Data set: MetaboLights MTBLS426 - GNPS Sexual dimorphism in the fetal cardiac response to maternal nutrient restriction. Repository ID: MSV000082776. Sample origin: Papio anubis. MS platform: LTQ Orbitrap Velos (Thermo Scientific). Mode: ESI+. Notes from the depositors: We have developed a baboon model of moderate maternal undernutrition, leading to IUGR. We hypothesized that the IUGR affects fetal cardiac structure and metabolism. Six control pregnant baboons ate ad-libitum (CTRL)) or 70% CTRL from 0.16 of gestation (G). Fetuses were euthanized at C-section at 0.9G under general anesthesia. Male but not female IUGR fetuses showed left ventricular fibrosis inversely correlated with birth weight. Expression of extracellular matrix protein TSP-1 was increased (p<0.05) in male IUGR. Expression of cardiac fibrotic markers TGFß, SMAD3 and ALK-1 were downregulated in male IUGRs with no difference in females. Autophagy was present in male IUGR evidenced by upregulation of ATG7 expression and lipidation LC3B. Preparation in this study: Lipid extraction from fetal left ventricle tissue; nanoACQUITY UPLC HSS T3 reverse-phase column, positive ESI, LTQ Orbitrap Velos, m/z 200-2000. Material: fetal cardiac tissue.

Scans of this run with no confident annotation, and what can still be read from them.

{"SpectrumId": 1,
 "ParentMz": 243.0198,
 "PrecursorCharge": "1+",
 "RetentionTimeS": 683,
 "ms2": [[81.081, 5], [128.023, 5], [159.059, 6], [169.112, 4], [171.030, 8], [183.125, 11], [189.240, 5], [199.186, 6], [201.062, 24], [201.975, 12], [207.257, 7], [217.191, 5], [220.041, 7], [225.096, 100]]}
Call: Reads as inorganic or metal-containing ion. A better scan would help confirm this.

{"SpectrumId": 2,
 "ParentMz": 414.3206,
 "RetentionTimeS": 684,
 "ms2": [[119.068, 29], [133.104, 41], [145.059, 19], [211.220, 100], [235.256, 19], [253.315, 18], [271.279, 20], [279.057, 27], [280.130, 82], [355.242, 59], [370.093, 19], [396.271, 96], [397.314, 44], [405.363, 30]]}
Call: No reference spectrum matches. No formula scored well.

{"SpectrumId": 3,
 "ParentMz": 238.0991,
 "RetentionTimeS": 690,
 "ms2": [[116.968, 1], [125.015, 9, "C7H6Cl+"], [152.026, 2, "C8H7ClN+ loss of C5H10O"], [163.032, 1], [179.062, 13, "C11H12Cl+ loss of C2H5NO"], [189.045, 1], [195.037, 1], [196.039, 2], [207.057, 28, "C12H12ClO+ loss of CH5N"], [220.089, 27, "C13H15ClN+ loss of H2O"], [238.099, 100, "C13H17ClNO+ precursor"]]}
Call: [M+H]+ of C13H16ClNO; probably Ketamine, CNC1(c2ccccc2Cl)CCCCC1=O or a near isomer. Class: Benzene and substituted derivatives.
Ranked candidates for C13H16ClNO [M+H]+: Ketamine, CNC1(c2ccccc2Cl)CCCCC1=O: 0.39; 1-(2-Chloro-N-methylbenzimidoyl)cyclopentanol, CN=C(c1ccccc1Cl)C1(O)CCCC1: 0.10; 1-(2-chlorophenyl)-2-methyliminocyclohexan-1-ol, CN=C1CCCCC1(O)c1ccccc1Cl: 0.05; none of these: 0.46

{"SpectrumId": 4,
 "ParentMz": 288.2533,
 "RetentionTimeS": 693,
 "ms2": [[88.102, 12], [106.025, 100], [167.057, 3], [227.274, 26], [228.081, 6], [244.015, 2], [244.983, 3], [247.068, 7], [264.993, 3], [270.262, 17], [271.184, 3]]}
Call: Ion formula C16H34NO3+; adduct and structure open. A better scan would help confirm this. Much of the strong signal is not assigned to this ion.

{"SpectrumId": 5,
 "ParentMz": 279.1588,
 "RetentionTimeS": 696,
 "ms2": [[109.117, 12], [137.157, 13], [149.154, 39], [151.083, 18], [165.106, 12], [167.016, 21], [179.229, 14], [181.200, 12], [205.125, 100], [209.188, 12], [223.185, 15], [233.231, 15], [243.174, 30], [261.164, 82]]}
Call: Best ion formula, uncertain: C16H23O4+. A better scan would help confirm this. Much of the strong signal is not assigned to this ion.

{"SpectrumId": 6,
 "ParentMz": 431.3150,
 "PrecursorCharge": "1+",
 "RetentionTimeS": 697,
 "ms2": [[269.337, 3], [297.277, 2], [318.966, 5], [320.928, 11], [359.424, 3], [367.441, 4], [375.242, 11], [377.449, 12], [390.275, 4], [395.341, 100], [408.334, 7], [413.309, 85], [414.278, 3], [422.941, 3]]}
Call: Best ion formula, uncertain: C27H43O4+. Much of the strong signal is not assigned to this ion.

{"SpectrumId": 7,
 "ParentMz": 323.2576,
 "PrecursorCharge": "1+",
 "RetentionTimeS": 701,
 "ms2": [[98.984, 2], [180.978, 4], [235.169, 47, "C15H23O2+ loss of C5H12O"], [262.950, 3], [280.886, 19], [280.960, 6], [281.888, 2], [282.964, 5], [298.896, 5], [305.247, 100, "C20H33O2+ loss of H2O"], [323.255, 3, "C20H35O3+ precursor"]]}
Call: Best ion formula, uncertain: C20H35O3+.

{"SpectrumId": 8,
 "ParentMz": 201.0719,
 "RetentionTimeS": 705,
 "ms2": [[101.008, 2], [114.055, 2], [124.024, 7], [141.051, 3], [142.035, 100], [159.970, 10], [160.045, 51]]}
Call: Probably not a sample metabolite as such: magnesium adduct ion, MgC6H13N2O4+.

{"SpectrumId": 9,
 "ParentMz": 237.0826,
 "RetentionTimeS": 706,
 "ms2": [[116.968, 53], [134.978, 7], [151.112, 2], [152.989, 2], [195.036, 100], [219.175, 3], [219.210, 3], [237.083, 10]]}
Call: Probably not a sample metabolite as such: calcium adduct ion, CaC8H21O3S+.

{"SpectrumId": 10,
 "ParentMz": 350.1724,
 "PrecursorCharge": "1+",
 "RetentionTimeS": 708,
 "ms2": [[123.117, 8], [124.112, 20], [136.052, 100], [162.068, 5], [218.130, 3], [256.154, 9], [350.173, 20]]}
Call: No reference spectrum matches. No formula scored well. Fragments with one fitting formula: 124.112 C8H14N+, 123.117 C9H15+.

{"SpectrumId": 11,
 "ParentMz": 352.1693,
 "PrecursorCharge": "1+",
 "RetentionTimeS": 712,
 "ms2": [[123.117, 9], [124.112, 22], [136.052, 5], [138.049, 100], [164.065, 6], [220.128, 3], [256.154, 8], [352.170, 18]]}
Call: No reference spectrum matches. No formula scored well. Fragments with one fitting formula: 124.112 C8H14N+, 123.117 C9H15+.

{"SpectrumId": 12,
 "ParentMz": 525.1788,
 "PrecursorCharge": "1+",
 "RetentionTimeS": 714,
 "ms2": [[141.070, 6, "C11H9+"], [147.117, 21, "C11H15+"], [159.081, 3], [163.016, 5, "C5H8O4P+"], [184.071, 2], [227.047, 7, "C10H12O4P+"], [239.047, 12, "C11H12O4P+"], [295.111, 2], [337.024, 100, "C11H15O8P2+"], [413.054, 56, "C17H19O8P2+"], [469.117, 55, "C21H27O8P2+ loss of C4H8"], [525.180, 15, "C25H35O8P2+ precursor"]]}
Call: Best ion formula, uncertain: C25H35O8P2+.
Ranked candidates for C25H34O8P2 [M+H]+: CC(C)(C)c1ccc(OP2(=O)OCC3(COP(=O)(Oc4ccccc4)OC3)CO2)c(C(C)(C)C)c1 (in silico): 0.13; none of these: 0.87

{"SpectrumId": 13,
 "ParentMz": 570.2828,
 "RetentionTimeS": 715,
 "ms2": [[91.053, 3], [93.070, 3], [103.039, 24, "C4H7O3+"], [121.101, 4], [131.071, 4, "C6H11O3+"], [131.085, 4], [133.086, 17, "C6H13O3+"], [140.103, 3], [147.065, 4, "C6H11O4+"], [177.112, 5, "C8H17O4+"], [184.072, 7, "C5H15NO4P+"], [202.108, 6, "C9H16NO4+"], [385.202, 5, "C23H29O5+"], [385.273, 100]]}
Call: Best ion formula, uncertain: C28H45NO9P+. Class: Glycerophospholipids.

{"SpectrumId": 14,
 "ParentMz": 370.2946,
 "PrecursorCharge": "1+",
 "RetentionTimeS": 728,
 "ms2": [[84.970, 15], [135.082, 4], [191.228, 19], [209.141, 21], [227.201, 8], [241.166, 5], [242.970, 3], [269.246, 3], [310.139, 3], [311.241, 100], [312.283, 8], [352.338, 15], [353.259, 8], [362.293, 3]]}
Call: Best ion formula, uncertain: C21H40NO4+. A better scan would help confirm this. Much of the strong signal is not assigned to this ion.

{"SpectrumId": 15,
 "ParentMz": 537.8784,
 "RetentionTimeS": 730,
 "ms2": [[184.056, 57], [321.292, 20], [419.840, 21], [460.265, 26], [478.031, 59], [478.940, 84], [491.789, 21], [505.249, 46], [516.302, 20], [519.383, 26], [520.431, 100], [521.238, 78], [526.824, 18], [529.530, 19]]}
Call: Reads as inorganic or metal-containing ion. A better scan would help confirm this.

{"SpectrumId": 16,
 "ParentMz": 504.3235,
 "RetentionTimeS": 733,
 "ms2": [[93.069, 16, "C7H9+"], [103.136, 5], [184.950, 5], [188.913, 6], [265.033, 5], [375.171, 100, "C21H28O4P+"], [404.030, 5], [431.234, 97, "C25H36O4P+ loss of C4H11N"], [433.089, 5], [487.297, 36, "C29H44O4P+ loss of NH3"]]}
Call: Best ion formula, uncertain: C29H47NO4P+.
Ranked candidates for C29H43O4P [M+NH4]+: CC(C)(C)c1cc2c(c(C(C)(C)C)c1)OP(=O)(O)Oc1c(cc(C(C)(C)C)cc1C(C)(C)C)C2: 0.29; none of these: 0.71

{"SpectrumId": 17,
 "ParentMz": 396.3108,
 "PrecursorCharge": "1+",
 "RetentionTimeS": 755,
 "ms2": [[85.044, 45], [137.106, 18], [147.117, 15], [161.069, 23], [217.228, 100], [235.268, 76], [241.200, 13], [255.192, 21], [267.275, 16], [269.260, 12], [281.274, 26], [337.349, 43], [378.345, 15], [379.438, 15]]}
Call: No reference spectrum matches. No formula scored well. Fragments with one fitting formula: 147.117 C11H15+.

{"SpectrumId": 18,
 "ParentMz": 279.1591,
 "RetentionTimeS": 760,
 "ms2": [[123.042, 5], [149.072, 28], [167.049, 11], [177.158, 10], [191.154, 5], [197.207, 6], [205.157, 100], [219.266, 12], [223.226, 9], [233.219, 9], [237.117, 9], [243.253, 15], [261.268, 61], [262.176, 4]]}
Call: Best ion formula, uncertain: C16H23O4+. A better scan would help confirm this. Much of the strong signal is not assigned to this ion.

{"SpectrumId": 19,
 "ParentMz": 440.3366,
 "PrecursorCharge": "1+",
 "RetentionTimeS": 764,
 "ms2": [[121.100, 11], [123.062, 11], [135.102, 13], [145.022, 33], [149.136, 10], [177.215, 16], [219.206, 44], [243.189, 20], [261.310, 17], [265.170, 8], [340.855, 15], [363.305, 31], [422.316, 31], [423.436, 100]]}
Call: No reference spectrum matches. No formula scored well. Fragments with one fitting formula: 135.102 C6H15O3+.

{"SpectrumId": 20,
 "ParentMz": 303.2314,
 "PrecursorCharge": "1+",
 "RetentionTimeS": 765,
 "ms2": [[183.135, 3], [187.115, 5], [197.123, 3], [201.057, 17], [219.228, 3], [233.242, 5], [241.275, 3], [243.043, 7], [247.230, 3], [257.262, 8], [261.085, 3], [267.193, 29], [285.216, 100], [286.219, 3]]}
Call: Best ion formula, uncertain: C20H31O2+. Much of the strong signal is not assigned to this ion.

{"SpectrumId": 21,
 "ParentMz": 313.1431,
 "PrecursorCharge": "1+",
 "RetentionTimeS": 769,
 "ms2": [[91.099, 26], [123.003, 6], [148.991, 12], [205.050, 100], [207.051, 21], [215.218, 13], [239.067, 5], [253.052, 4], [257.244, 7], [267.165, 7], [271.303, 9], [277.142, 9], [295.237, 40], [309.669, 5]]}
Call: Best ion formula, uncertain: C19H21O4+. Much of the strong signal is not assigned to this ion.

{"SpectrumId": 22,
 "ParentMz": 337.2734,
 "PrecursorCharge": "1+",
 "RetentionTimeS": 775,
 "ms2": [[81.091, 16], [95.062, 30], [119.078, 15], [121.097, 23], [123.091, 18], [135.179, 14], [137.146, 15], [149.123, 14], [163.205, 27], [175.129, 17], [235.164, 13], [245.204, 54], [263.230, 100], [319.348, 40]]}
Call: Best ion formula, uncertain: C21H37O3+. Much of the strong signal is not assigned to this ion.

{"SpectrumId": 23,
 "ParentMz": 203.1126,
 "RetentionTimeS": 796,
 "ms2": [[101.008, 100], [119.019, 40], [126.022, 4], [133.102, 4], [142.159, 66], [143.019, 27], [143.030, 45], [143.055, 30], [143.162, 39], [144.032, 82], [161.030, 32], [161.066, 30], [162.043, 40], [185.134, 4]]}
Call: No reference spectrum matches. No formula scored well. Precursor loses C3H6 to 161.066.

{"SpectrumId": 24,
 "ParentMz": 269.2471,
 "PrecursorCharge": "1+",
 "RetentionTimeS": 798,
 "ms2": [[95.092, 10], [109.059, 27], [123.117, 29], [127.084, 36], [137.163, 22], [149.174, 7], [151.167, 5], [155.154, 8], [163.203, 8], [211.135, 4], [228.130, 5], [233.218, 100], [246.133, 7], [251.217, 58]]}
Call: Ion formula C17H33O2+; adduct and structure open. A better scan would help confirm this. Much of the strong signal is not assigned to this ion.

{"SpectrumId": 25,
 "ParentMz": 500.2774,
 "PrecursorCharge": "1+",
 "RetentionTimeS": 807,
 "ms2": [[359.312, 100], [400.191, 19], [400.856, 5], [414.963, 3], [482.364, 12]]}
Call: Ion formula C25H43NO7P+; adduct and structure open. A better scan would help confirm this.

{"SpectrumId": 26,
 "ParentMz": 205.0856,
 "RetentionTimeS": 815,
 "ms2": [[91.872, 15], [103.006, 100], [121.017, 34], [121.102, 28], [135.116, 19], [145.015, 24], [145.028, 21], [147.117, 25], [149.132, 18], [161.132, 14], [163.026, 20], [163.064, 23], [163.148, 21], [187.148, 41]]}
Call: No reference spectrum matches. No formula scored well. Fragments with one fitting formula: 121.102 C9H13+.

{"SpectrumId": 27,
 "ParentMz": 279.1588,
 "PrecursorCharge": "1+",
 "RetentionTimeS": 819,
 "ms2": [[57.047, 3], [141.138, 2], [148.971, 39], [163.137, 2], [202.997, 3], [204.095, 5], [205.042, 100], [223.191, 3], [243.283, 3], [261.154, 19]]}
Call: Ion formula C16H23O4+; adduct and structure open. A better scan would help confirm this. Much of the strong signal is not assigned to this ion.

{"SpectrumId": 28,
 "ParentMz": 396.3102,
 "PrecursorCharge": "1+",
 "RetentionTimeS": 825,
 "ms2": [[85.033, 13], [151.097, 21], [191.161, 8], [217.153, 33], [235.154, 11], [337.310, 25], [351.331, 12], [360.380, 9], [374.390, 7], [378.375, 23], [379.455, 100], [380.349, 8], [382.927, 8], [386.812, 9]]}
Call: Best ion formula, uncertain: C23H42NO4+. Much of the strong signal is not assigned to this ion.

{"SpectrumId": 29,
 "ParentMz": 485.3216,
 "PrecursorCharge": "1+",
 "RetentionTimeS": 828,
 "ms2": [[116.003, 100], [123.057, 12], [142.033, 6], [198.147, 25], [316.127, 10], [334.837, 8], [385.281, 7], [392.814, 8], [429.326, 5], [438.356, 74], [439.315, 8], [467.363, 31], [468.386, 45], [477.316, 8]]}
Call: Best ion formula, uncertain: C25H45N2O7+. A better scan would help confirm this. Much of the strong signal is not assigned to this ion.
